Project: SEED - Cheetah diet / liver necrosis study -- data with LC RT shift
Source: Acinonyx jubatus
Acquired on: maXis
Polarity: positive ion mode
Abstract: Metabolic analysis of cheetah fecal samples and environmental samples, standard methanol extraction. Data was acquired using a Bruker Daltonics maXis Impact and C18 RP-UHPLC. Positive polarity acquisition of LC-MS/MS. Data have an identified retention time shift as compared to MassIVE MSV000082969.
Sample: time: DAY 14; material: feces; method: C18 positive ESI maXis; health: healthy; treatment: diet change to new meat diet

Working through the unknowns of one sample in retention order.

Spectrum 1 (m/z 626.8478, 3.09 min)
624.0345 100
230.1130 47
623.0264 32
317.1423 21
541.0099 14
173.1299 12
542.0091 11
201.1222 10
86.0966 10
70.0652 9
Small ions: 86.0966 C5H12N+, 70.0652 C4H8N+.

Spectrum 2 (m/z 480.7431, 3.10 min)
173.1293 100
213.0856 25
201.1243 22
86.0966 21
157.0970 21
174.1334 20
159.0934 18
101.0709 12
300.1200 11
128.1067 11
Small ions: 101.0709 C4H9N2O+, 86.0966 C5H12N+. Possible markers: 86.0966 (leucine or isoleucine immonium).

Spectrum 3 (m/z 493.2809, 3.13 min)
493.2797 100 precursor
265.0863 73 C17H13O3+
251.0703 27 C16H11O3+
155.1186 25 C8H15N2O+
229.2033 21 C11H25N4O+
464.2534 17 C27H34N3O4+ (CH3N lost)
266.0885 17
214.1917 9 C11H24N3O+
119.0501 9 C8H7O+
129.1393 7 C7H17N2+
[M+H]+ of C28H36N4O4; a weak lead is O=C1C2c3cc(ccc3OC2c2ccc(O)cc2)C2CC(O)=NCCCN1CCCCNCCCN2 or something close to it. Confidence 0.51.
Chance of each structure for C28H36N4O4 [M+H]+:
  O=C1C2c3cc(ccc3OC2c2ccc(O)cc2)C2CC(O)=NCCCN1CCCCNCCCN2, p=0.35
  O=C1CC2NCCCNCCCCN(CCCN1)C(=O)C=Cc1ccc(O)c(c1)Oc1ccc2cc1, p=0.12
  O=C1CC2NCCCNCCCCN(CCCN1)C(=O)C1c3c(cccc32)OC1c1ccc(O)cc1, p=0.11
  O=C1CC2NCCCCNCCCN(CCCN1)C(=O)C1c3cc2ccc3OC1c1ccc(O)cc1, p=0.06
  other, p=0.36

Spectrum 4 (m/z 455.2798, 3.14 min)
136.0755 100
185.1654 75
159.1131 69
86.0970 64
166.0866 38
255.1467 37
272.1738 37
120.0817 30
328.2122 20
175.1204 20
Small ions: 159.1131 C7H15N2O2+, 120.0817 C8H10N+, 86.0970 C5H12N+. Possible markers: 120.0817 (phenylalanine immonium), 86.0970 (leucine or isoleucine immonium).

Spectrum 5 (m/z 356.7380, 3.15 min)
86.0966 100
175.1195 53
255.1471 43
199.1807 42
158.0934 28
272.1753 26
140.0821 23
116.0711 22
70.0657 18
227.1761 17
Small ions: 140.0821 C6H10N3O+, 116.0711 C5H10NO2+, 86.0966 C5H12N+, 70.0657 C4H8N+. Possible markers: 86.0966 (leucine or isoleucine immonium), 70.0657 (proline immonium).

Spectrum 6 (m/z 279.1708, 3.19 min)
120.0805 100 C8H10N+ (C7H13NO3 lost)
86.0965 24 C5H12N+ (C10H11NO3 lost)
103.0539 14 C8H7+ (C7H16N2O3 lost)
166.0866 6 C9H12NO2+ (C6H11NO lost)
121.0871 4
203.0167 3
[M+H]+ of C15H22N2O3; a weak lead is H-Phe-Leu-OH, CC(C)CC(NC(=O)C(N)Cc1ccccc1)C(=O)O or something close to it. Likely class: Carboxylic acids and derivatives. Confidence 0.55.

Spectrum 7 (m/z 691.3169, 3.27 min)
309.1224 100 C15H19NO6+•
175.0861 36 C10H11N2O+
120.0804 31 C8H10N+
283.1429 26 C14H21NO5+•
219.1336 22 C9H19N2O4+
310.1282 21
527.2496 17
222.0772 16 C11H12NO4+
292.0961 14
264.1021 12 C17H14NO2+
Ion formula probably C33H47N4O12+. Confidence 0.71.

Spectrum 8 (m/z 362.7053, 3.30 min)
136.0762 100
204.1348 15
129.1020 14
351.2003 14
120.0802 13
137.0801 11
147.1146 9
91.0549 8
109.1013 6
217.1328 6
Small ions: 136.0762 C8H10NO+, 109.1013 C8H13+, 91.0549 C7H7+. Possible markers: 136.0762 (tyrosine immonium).
